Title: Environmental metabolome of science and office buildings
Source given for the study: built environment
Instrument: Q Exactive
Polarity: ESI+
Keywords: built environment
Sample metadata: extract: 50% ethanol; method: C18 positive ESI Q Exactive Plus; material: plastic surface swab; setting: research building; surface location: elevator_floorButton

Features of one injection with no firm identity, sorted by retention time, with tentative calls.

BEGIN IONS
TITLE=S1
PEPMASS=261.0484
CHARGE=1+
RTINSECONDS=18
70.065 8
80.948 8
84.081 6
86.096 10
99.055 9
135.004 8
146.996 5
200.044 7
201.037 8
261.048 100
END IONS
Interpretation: Fragments with one fitting formula: 99.055 C4H7N2O+, 70.065 C4H8N+. Possible markers: 70.065 (proline immonium).

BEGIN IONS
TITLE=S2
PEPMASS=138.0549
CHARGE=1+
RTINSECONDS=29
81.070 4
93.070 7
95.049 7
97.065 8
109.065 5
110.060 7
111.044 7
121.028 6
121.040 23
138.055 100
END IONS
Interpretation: Ion formula C7H8NO2+; adduct and structure open.

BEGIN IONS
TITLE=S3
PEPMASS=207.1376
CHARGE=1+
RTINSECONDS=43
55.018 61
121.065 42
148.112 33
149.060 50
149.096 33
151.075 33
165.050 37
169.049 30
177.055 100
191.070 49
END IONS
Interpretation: Likely formula C13H18O2 ([M+H]+, ion C13H19O2+). A better scan would help confirm this. Estimated probability 0.89.

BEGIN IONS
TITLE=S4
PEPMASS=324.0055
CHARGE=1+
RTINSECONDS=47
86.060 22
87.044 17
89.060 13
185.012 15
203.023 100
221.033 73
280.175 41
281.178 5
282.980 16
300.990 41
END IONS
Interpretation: Fragments with one fitting formula: 89.060 C4H9O2+, 87.044 C4H7O2+, 86.060 C4H8NO+.

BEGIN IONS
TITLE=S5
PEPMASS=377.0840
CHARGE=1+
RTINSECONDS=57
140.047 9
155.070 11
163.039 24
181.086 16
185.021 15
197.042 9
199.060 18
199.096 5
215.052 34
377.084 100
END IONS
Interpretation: Tentatively Isobiflorin, Cc1cc(=O)c2c(O)cc(O)c(C3OC(CO)C(O)C(O)C3O)c2o1 or a related isomer (C16H18O9, [M+Na]+). This ion alone may not settle the call. Estimated probability 0.53.

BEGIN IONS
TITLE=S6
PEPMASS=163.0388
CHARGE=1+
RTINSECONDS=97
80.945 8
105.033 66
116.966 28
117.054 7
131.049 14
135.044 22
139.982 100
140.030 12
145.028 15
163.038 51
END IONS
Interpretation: Tentative composition C9H7O3+.

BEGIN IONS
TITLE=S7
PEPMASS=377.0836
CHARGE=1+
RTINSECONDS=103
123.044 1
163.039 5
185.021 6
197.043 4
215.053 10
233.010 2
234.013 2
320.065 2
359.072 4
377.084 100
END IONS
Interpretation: [M+Na]+ of C16H18O9; best candidate, uncertain: Chlorogenic Acid, O=C(C=Cc1ccc(O)c(O)c1)OC1CC(O)(C(=O)O)CC(O)C1O. Class: Organooxygen compounds. Estimated probability 0.53.
Structure candidates for C16H18O9 [M+Na]+, most likely first: Chlorogenic Acid, O=C(C=Cc1ccc(O)c(O)c1)OC1CC(O)(C(=O)O)CC(O)C1O: 0.53 | Cryptochlorogenic acid, O=C(C=Cc1ccc(O)c(O)c1)OC1C(O)CC(O)(C(=O)O)CC1O: 0.05 | 1-Caffeoylquinic acid, O=C(C=Cc1ccc(O)c(O)c1)OC1(C(=O)O)CC(O)C(O)C(O)C1: 0.03 | something else: 0.39

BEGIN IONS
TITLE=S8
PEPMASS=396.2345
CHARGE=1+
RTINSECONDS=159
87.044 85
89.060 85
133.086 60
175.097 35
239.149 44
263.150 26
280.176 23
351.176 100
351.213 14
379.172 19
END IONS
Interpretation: Losses from the precursor: CH3NO to 351.213. Fragments with one fitting formula: 133.086 C6H13O3+, 89.060 C4H9O2+, 87.044 C4H7O2+. Possible markers: 133.086 (polyethylene glycol unit), 89.060 (polyethylene glycol unit).

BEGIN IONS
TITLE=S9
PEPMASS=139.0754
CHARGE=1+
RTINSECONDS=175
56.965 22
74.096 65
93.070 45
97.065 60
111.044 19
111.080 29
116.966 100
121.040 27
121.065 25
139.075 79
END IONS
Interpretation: Ion formula C8H11O2+; adduct and structure open. Estimated probability 1.00.

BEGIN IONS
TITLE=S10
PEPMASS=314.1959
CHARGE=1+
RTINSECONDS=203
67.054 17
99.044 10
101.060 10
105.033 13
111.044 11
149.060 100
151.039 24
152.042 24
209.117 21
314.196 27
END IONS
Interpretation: Main product ions: 209.117 C12H17O3+, 151.039 C8H7O3+, 149.060 C9H9O2+. Tentative composition C16H28NO5+. Estimated probability 0.58.
Structure candidates for C16H24O5 [M+NH4]+, most likely first: 2-[2-(2-propan-2-yloxyethoxy)ethoxy]ethyl benzoate, CC(C)OCCOCCOCCOC(=O)c1ccccc1: 0.08 | 2-[2-(2-propoxyethoxy)ethoxy]ethyl benzoate, CCCOCCOCCOCCOC(=O)c1ccccc1 (in silico): 0.03 | something else: 0.89

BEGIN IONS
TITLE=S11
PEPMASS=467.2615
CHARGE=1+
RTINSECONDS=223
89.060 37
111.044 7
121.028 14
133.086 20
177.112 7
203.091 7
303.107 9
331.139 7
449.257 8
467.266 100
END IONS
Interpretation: Formula candidates: C23H40NaO8+ 0.17. Fragments with one fitting formula: 133.086 C6H13O3+, 111.044 C6H7O2+, 89.060 C4H9O2+. Possible markers: 133.086 (polyethylene glycol unit), 89.060 (polyethylene glycol unit).

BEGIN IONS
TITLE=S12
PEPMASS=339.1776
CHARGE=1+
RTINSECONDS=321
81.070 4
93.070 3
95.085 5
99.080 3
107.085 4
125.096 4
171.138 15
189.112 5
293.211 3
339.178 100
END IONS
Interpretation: Likely formula C16H28O6 ([M+Na]+, ion C16H28NaO6+). Class: Fatty Acyls. This ion alone may not settle the call. Estimated probability 0.87.

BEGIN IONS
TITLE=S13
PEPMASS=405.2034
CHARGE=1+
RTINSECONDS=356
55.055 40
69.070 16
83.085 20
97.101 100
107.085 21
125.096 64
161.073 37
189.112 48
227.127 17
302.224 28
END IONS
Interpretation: Formula candidates: C19H34O7P+ 0.33; C24H30NaO4+ 0.08. Fragments with one fitting formula: 125.096 C8H13O+, 107.085 C8H11+, 97.101 C7H13+, 83.085 C6H11+, 69.070 C5H9+, 55.055 C4H7+.

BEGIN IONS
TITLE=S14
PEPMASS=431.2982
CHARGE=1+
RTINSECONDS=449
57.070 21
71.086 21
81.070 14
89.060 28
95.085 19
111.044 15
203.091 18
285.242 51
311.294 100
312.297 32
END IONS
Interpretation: Tentative composition C26H40NO4+. What was isolated is the M+1 isotope of that ion. Estimated probability 0.70.

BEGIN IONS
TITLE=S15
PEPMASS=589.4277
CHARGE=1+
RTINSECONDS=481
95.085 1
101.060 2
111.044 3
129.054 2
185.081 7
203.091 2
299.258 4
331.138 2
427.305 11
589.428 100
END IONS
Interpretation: Likely formula C30H62O9 ([M+Na]+, ion C30H62NaO9+). Class: Organooxygen compounds. This ion alone may not settle the call. Estimated probability 0.83.

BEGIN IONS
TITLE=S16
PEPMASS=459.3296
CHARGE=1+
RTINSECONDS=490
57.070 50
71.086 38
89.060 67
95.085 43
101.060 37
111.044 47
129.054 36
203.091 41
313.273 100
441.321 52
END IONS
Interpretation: Formula candidates: C25H47O7+ 0.89. If right, neutral C25H46O7, [M+H]+. Fragments with one fitting formula: 129.054 C6H9O3+, 111.044 C6H7O2+, 101.060 C5H9O2+, 95.085 C7H11+, 89.060 C4H9O2+, 71.086 C5H11+, 57.070 C4H9+. Possible markers: 89.060 (polyethylene glycol unit).

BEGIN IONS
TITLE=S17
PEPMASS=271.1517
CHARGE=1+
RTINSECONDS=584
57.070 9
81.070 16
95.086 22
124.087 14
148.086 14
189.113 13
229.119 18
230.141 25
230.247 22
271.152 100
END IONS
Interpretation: Fragments with one fitting formula: 148.086 C8H10N3+, 124.087 C6H10N3+, 95.086 C7H11+, 81.070 C6H9+, 57.070 C4H9+.

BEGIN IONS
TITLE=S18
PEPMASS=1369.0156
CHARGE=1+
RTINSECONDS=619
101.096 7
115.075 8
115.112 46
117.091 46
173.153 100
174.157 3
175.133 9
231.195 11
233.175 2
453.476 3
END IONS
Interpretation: Fragments with one fitting formula: 173.153 C10H21O2+, 117.091 C6H13O2+, 115.112 C7H15O+, 115.075 C6H11O2+, 101.096 C6H13O+.

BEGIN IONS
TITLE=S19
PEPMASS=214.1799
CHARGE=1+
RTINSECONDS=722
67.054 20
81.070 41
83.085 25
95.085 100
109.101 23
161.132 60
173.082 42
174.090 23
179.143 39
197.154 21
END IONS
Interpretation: Likely formula C12H20O2 ([M+NH4]+, ion C12H24NO2+). Estimated probability 0.75.
